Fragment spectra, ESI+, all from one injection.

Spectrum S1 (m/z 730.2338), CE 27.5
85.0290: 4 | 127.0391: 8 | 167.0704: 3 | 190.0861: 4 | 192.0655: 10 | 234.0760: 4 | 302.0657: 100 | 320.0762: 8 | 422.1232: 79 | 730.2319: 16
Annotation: Ion C35H40NO16+, likely [M+H]+ of C35H39NO16; structure open.
Annotated peaks: 85.0290: C4H5O2+ | 127.0391: C6H7O3+ | 192.0655: C10H10NO3+ | 302.0657: C15H12NO6+ | 320.0762: C15H14NO7+ | 422.1232: C23H20NO7+ | 730.2319: precursor

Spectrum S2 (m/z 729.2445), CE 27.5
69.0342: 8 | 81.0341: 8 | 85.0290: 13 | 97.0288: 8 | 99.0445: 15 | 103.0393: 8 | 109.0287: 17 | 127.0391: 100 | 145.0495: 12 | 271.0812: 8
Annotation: Best ion formula, uncertain: C29H45O21+.
Possible structures for C29H44O21 [M+H]+ (probability): COC1OC2COC(C1O)C2OC1OC2COC(C)(C(=O)O)OC2C(OC2OC3COC(C2O)C3OC2OC(CO)C(O)C(OC)C2O)C1O (0.14) | other (0.86)
Annotated peaks: 69.0342: C4H5O+ | 81.0341: C5H5O+ | 85.0290: C4H5O2+ | 97.0288: C5H5O2+ | 99.0445: C5H7O2+ | 103.0393: C4H7O3+ | 109.0287: C6H5O2+ | 127.0391: C6H7O3+ | 145.0495: C6H9O4+ | 271.0812: C12H15O7+

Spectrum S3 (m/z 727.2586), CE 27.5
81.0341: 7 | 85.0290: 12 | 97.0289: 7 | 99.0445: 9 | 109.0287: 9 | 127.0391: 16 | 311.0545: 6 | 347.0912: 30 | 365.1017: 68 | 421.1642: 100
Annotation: Ion C37H43O15+, likely [M+H]+ of C37H42O15; structure open.
Annotated peaks: 81.0341: C5H5O+ | 85.0290: C4H5O2+ | 97.0289: C5H5O2+ | 99.0445: C5H7O2+ | 109.0287: C6H5O2+ | 127.0391: C6H7O3+ | 311.0545: C17H11O6+ | 347.0912: C21H15O5+ | 365.1017: C21H17O6+ | 421.1642: C25H25O6+

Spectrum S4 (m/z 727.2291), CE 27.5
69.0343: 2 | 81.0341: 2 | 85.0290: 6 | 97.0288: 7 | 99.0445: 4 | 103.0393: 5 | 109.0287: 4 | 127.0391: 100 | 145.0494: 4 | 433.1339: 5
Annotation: Ion C29H43O21+, likely [M+H]+ of C29H42O21; structure open.
Annotated peaks: 85.0290: C4H5O2+ | 97.0288: C5H5O2+ | 99.0445: C5H7O2+ | 103.0393: C4H7O3+ | 127.0391: C6H7O3+ | 145.0494: C6H9O4+ | 433.1339: C18H25O12+

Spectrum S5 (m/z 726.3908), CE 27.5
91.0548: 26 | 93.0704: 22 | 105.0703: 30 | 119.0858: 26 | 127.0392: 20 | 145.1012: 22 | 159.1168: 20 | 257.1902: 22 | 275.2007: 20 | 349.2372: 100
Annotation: Candidate ion formulas, none certain: C33H60NO16+ (score 0.77, explains 91%). Top candidate: [M+NH4]+ of C33H56O16. Under C33H60NO16+: assigned ions: 349.2372 C21H33O4+, 275.2007 C18H27O2+, 257.1902 C18H25O+, 159.1168 C12H15+, 145.1012 C11H13+, 127.0392 C6H7O3+, 119.0858 C9H11+, 105.0703 C8H9+, 93.0704 C7H9+, 91.0548 C7H7+.

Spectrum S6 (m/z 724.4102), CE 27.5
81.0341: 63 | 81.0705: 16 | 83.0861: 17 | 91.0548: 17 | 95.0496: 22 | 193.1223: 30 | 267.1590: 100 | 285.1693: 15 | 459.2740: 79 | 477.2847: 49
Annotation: Small ions: 95.0496 C6H7O+, 91.0548 C7H7+, 83.0861 C6H11+, 81.0705 C6H9+, 81.0341 C5H5O+.

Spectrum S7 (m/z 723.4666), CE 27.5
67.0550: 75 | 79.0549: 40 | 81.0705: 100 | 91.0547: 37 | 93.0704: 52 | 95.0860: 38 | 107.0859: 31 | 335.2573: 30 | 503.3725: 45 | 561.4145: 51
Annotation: Best ion formula, uncertain: C40H67O11+.
Annotated peaks: 67.0550: C5H7+ | 79.0549: C6H7+ | 81.0705: C6H9+ | 91.0547: C7H7+ | 93.0704: C7H9+ | 95.0860: C7H11+ | 107.0859: C8H11+ | 335.2573: C21H35O3+ | 503.3725: C31H51O5+ | 561.4145: C34H57O6+ loss of C6H10O5

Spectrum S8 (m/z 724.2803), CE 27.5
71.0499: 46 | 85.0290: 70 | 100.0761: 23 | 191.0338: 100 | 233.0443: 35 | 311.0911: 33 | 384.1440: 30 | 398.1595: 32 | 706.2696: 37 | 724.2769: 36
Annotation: Best ion formula, uncertain: C34H46NO16+.
Annotated peaks: 71.0499: C4H7O+ | 85.0290: C4H5O2+ | 191.0338: C10H7O4+ | 233.0443: C12H9O5+ | 311.0911: C18H15O5+ | 384.1440: C21H22NO6+ | 398.1595: C22H24NO6+ | 706.2696: C34H44NO15+ loss of H2O | 724.2769: precursor

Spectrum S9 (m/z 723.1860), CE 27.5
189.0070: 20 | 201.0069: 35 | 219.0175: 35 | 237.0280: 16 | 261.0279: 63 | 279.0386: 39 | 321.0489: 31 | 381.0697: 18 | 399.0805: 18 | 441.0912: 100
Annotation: Losses from the precursor: C12H20O10 to 399.0805.

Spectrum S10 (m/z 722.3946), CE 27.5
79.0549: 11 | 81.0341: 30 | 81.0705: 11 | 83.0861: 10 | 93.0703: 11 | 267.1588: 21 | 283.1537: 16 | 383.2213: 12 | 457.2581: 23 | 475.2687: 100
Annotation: Best ion formula, uncertain: C34H60NO15+.
Annotated peaks: 79.0549: C6H7+ | 81.0341: C5H5O+ | 81.0705: C6H9+ | 83.0861: C6H11+ | 93.0703: C7H9+ | 267.1588: C15H23O4+ | 283.1537: C15H23O5+ | 383.2213: C24H31O4+

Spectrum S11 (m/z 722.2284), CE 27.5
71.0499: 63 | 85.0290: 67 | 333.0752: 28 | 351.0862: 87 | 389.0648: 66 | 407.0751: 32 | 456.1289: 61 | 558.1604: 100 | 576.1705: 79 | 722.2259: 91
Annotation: Best ion formula, uncertain: C33H40NO17+.
Annotated peaks: 71.0499: C4H7O+ | 85.0290: C4H5O2+ | 333.0752: C20H13O5+ | 351.0862: C20H15O6+ | 389.0648: C22H13O7+ | 407.0751: C22H15O8+ | 456.1289: C23H22NO9+ | 558.1604: C27H28NO12+ loss of C6H12O5 | 576.1705: C27H30NO13+ loss of C6H10O4 | 722.2259: precursor

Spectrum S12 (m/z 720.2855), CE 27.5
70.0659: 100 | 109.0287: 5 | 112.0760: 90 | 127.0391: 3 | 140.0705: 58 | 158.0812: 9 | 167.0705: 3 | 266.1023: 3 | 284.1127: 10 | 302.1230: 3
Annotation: Small ions: 158.0812 C7H12NO3+, 140.0705 C7H10NO2+, 112.0760 C6H10NO+, 109.0287 C6H5O2+.

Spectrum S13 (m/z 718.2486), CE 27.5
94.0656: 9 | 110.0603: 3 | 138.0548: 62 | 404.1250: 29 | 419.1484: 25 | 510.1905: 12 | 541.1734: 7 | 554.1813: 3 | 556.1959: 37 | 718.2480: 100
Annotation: Losses from the precursor: C6H10O5 to 556.1959. Candidate ion formulas, none certain: C38H40NO13+ (score 0.50, explains 95%). Top candidate: [M+H]+ of C38H39NO13. Under C38H40NO13+: fragments: 556.1959 C32H30NO8+, 554.1813 C32H28NO8+, 510.1905 C31H28NO6+, 419.1484 C25H23O6+, 138.0548 C7H8NO2+, 110.0603 C6H8NO+, 94.0656 C6H8N+.

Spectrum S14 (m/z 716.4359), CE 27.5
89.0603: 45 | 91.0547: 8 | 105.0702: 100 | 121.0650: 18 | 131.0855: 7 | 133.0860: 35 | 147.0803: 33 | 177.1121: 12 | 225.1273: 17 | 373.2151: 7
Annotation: Best ion formula, uncertain: C40H62NO10+.
Annotated peaks: 91.0547: C7H7+ | 105.0702: C8H9+ | 121.0650: C8H9O+ | 131.0855: C10H11+ | 147.0803: C10H11O+ | 225.1273: C16H17O+ | 373.2151: C26H29O2+

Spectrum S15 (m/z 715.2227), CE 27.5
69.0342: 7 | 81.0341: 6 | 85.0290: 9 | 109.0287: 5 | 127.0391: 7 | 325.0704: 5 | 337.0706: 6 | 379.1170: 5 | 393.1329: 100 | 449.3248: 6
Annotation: Best ion formula, uncertain: C35H39O16+.
Annotated peaks: 69.0342: C4H5O+ | 81.0341: C5H5O+ | 85.0290: C4H5O2+ | 109.0287: C6H5O2+ | 127.0391: C6H7O3+ | 325.0704: C18H13O6+ | 337.0706: C19H13O6+ | 379.1170: C22H19O6+ | 393.1329: C23H21O6+

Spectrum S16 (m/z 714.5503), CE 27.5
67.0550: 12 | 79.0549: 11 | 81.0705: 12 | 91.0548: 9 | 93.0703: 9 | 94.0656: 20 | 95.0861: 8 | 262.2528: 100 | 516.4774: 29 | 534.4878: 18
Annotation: Tentatively the lipid HexCer 34:2;O3 (C40H75NO9, [M+H]+).
Annotated peaks: 67.0550: C5H7+ | 79.0549: C6H7+ | 81.0705: C6H9+ | 91.0548: C7H7+ | 93.0703: C7H9+ | 94.0656: C6H8N+ | 95.0861: C7H11+ | 262.2528: C18H32N+ | 516.4774: C34H62NO2+ loss of C6H14O7 | 534.4878: C34H64NO3+ loss of C6H12O6

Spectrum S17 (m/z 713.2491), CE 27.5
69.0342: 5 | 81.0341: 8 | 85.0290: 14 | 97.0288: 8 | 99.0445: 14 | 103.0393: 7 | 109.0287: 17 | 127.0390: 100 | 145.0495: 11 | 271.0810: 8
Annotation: Best ion formula, uncertain: C29H45O20+.
Annotated peaks: 69.0342: C4H5O+ | 81.0341: C5H5O+ | 85.0290: C4H5O2+ | 97.0288: C5H5O2+ | 99.0445: C5H7O2+ | 103.0393: C4H7O3+ | 109.0287: C6H5O2+ | 127.0390: C6H7O3+ | 145.0495: C6H9O4+ | 271.0810: C12H15O7+

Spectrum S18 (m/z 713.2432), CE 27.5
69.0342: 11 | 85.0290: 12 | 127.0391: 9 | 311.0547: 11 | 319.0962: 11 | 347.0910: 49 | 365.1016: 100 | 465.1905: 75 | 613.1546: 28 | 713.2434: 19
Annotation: Best ion formula, uncertain: C36H41O15+.
Annotated peaks: 69.0342: C4H5O+ | 85.0290: C4H5O2+ | 127.0391: C6H7O3+ | 311.0547: C17H11O6+ | 319.0962: C20H15O4+ | 347.0910: C21H15O5+ | 365.1016: C21H17O6+ | 465.1905: C27H29O7+ | 613.1546: C30H29O14+ loss of C6H12O | 713.2434: precursor

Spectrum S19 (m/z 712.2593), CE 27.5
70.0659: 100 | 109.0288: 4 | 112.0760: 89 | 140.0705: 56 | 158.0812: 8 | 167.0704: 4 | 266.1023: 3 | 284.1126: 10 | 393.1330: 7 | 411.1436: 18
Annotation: Small ions: 158.0812 C7H12NO3+, 140.0705 C7H10NO2+, 112.0760 C6H10NO+.

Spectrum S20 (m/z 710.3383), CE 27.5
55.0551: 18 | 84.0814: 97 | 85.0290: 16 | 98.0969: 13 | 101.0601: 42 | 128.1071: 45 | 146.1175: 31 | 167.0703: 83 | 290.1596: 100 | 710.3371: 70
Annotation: Candidate ion formulas, none certain: C35H52NO14+ (score 0.73, explains 89%). Under C35H52NO14+: main product ions: 290.1596 C13H24NO6+, 167.0703 C9H11O3+, 146.1175 C7H16NO2+, 128.1071 C7H14NO+, 101.0601 C5H9O2+, 98.0969 C6H12N+, 85.0290 C4H5O2+, 84.0814 C5H10N+, 55.0551 C4H7+.

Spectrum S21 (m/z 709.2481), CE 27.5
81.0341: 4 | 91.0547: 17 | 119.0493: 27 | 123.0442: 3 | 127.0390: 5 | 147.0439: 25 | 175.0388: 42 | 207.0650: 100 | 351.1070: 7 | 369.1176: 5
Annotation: Best ion formula, uncertain: C37H41O14+.
Annotated peaks: 81.0341: C5H5O+ | 91.0547: C7H7+ | 119.0493: C8H7O+ | 127.0390: C6H7O3+ | 147.0439: C9H7O2+ | 175.0388: C10H7O3+ | 207.0650: C11H11O4+ | 351.1070: C17H19O8+ | 369.1176: C17H21O9+

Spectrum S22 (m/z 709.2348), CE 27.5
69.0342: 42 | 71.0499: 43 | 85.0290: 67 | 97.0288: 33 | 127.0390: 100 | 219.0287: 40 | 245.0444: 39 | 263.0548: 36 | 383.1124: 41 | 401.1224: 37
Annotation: Ion C33H41O17+, likely [M+H]+ of C33H40O17; structure open.
Possible structures (probability): Melitidin, CC1OC(OC2C(c3cc(O)c4c(c3)OC(c3ccc(O)cc3)CC4=O)OC(COC(=O)CC(C)(O)CC(=O)O)C(O)C2O)C(O)C(O)C1O as [M+H]+ (0.21) | Naringin 6''-rhamnoside, CC1OC(OCC2OC(Oc3cc(O)c4c(c3)OC(c3ccc(O)cc3)CC4=O)C(OC3OC(C)C(O)C(O)C3O)C(O)C2O)C(O)C(O)C1O as [M+H-H2O]+ (0.06) | other (0.73)
Annotated peaks: 69.0342: C4H5O+ | 71.0499: C4H7O+ | 85.0290: C4H5O2+ | 97.0288: C5H5O2+ | 127.0390: C6H7O3+ | 219.0287: C11H7O5+ | 245.0444: C13H9O5+ | 263.0548: C13H11O6+ | 383.1124: C21H19O7+ | 401.1224: C21H21O8+

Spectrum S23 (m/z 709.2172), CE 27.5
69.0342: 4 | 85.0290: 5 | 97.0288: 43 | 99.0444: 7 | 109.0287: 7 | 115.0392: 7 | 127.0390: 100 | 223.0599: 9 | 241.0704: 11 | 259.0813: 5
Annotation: Ion C29H41O20+, likely [M+H]+ of C29H40O20; structure open.
Annotated peaks: 69.0342: C4H5O+ | 85.0290: C4H5O2+ | 97.0288: C5H5O2+ | 99.0444: C5H7O2+ | 109.0287: C6H5O2+ | 115.0392: C5H7O3+ | 127.0390: C6H7O3+ | 223.0599: C11H11O5+ | 241.0704: C11H13O6+ | 259.0813: C11H15O7+

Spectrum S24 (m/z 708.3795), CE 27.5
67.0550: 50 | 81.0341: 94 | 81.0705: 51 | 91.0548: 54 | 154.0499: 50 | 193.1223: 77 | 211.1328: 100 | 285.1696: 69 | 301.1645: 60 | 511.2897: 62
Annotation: Best ion formula, uncertain: C33H58NO15+.
Annotated peaks: 67.0550: C5H7+ | 81.0341: C5H5O+ | 81.0705: C6H9+ | 91.0548: C7H7+ | 154.0499: C7H8NO3+ | 193.1223: C12H17O2+ | 211.1328: C12H19O3+ | 285.1696: C15H25O5+ | 301.1645: C15H25O6+ | 511.2897: C27H43O9+ loss of C6H15NO6

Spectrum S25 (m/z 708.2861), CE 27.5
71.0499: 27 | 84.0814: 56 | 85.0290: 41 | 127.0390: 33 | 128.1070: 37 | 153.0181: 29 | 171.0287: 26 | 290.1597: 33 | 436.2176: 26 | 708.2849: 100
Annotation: Best ion formula, uncertain: C34H46NO15+.
Annotated peaks: 71.0499: C4H7O+ | 85.0290: C4H5O2+ | 127.0390: C6H7O3+ | 153.0181: C7H5O4+ | 171.0287: C7H7O5+ | 290.1597: C13H24NO6+ | 436.2176: C19H34NO10+ | 708.2849: precursor

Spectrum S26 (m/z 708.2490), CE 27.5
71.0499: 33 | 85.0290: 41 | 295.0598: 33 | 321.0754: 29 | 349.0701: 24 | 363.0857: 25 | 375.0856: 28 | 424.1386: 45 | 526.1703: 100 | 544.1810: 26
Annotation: Best ion formula, uncertain: C33H42NO16+.
Annotated peaks: 71.0499: C4H7O+ | 85.0290: C4H5O2+ | 295.0598: C17H11O5+ | 321.0754: C19H13O5+ | 349.0701: C20H13O6+ | 363.0857: C21H15O6+ | 375.0856: C22H15O6+ | 424.1386: C23H22NO7+ | 526.1703: C27H28NO10+ loss of C6H14O6 | 544.1810: C27H30NO11+ loss of C6H12O5

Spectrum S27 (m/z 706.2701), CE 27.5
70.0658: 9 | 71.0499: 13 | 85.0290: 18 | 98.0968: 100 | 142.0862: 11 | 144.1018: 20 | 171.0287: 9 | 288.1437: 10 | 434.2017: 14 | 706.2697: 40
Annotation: Candidate ion formulas, none certain: C34H44NO15+ (score 0.58, explains 90%). Under C34H44NO15+: peaks explained: 434.2017 C19H32NO10+, 288.1437 C13H22NO6+, 171.0287 C7H7O5+, 85.0290 C4H5O2+, 71.0499 C4H7O+.

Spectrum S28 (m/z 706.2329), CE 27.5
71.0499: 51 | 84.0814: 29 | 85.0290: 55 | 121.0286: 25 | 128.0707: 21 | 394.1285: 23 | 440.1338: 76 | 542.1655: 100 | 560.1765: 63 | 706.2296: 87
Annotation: Losses from the precursor: C6H10O4 to 560.1765. Candidate ion formulas, none certain: C33H40NO16+ (score 0.80, explains 89%). Under C33H40NO16+: fragment formulas: 560.1765 C27H30NO12+, 542.1655 C27H28NO11+, 440.1338 C23H22NO8+, 394.1285 C22H20NO6+, 128.0707 C6H10NO2+, 121.0286 C7H5O2+, 85.0290 C4H5O2+, 84.0814 C5H10N+, 71.0499 C4H7O+.

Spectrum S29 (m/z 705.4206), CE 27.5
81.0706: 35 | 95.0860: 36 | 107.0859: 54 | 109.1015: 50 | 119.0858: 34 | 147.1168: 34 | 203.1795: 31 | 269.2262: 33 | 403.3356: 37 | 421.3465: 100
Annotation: Ion C39H61O11+, likely [M+H]+ of C39H60O11; structure open.
Annotated peaks: 81.0706: C6H9+ | 95.0860: C7H11+ | 107.0859: C8H11+ | 109.1015: C8H13+ | 119.0858: C9H11+ | 147.1168: C11H15+ | 203.1795: C15H23+ | 269.2262: C20H29+ | 403.3356: C30H43+ | 421.3465: C30H45O+

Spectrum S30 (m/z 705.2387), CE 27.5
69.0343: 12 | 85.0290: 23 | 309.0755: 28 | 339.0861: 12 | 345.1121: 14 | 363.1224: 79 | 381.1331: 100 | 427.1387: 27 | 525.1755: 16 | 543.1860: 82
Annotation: Ion C34H41O16+, likely [M+H]+ of C34H40O16; structure open.
Annotated peaks: 69.0343: C4H5O+ | 85.0290: C4H5O2+ | 309.0755: C18H13O5+ | 339.0861: C19H15O6+ | 345.1121: C22H17O4+ | 363.1224: C22H19O5+ | 381.1331: C22H21O6+ | 427.1387: C23H23O8+ | 525.1755: C28H29O10+ loss of C6H12O6 | 543.1860: C28H31O11+ loss of C6H10O5

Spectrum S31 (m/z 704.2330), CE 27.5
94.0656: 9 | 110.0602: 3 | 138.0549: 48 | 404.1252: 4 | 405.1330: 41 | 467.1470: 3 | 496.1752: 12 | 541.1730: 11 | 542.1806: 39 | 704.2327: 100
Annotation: Losses from the precursor: C6H10O5 to 542.1806. Small ions: 138.0549 C7H8NO2+, 110.0602 C6H8NO+, 94.0656 C6H8N+. Candidate ion formulas, none certain: C37H38NO13+ (score 0.47, explains 94%).

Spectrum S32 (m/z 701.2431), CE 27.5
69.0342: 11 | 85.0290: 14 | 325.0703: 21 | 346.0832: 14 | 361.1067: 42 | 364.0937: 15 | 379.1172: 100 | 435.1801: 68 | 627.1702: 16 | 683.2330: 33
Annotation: Best ion formula, uncertain: C35H41O15+.
Annotated peaks: 69.0342: C4H5O+ | 85.0290: C4H5O2+ | 325.0703: C18H13O6+ | 346.0832: C21H14O5+• | 361.1067: C22H17O5+ | 364.0937: C21H16O6+• | 379.1172: C22H19O6+ | 435.1801: C26H27O6+ | 627.1702: C31H31O14+ loss of C4H10O | 683.2330: C35H39O14+ loss of H2O

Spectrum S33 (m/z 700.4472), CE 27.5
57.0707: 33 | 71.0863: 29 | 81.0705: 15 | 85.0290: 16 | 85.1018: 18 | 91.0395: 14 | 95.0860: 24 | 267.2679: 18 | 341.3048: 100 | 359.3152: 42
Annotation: Best ion formula, uncertain: C33H66NO14+.
Annotated peaks: 57.0707: C4H9+ | 71.0863: C5H11+ | 81.0705: C6H9+ | 85.0290: C4H5O2+ | 85.1018: C6H13+ | 91.0395: C3H7O3+ | 95.0860: C7H11+ | 267.2679: C18H35O+ | 341.3048: C21H41O3+ | 359.3152: C21H43O4+

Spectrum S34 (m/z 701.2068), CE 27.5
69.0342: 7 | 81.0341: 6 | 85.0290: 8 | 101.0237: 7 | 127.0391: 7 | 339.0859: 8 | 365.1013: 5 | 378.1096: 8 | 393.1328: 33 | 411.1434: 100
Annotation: Best ion formula, uncertain: C34H37O16+.
Annotated peaks: 69.0342: C4H5O+ | 81.0341: C5H5O+ | 85.0290: C4H5O2+ | 101.0237: C4H5O3+ | 127.0391: C6H7O3+ | 339.0859: C19H15O6+ | 365.1013: C21H17O6+ | 393.1328: C23H21O6+ | 411.1434: C23H23O7+

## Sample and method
Species named by the depositors: Ormosia hosiei
MS platform: Q Exactive
Dataset: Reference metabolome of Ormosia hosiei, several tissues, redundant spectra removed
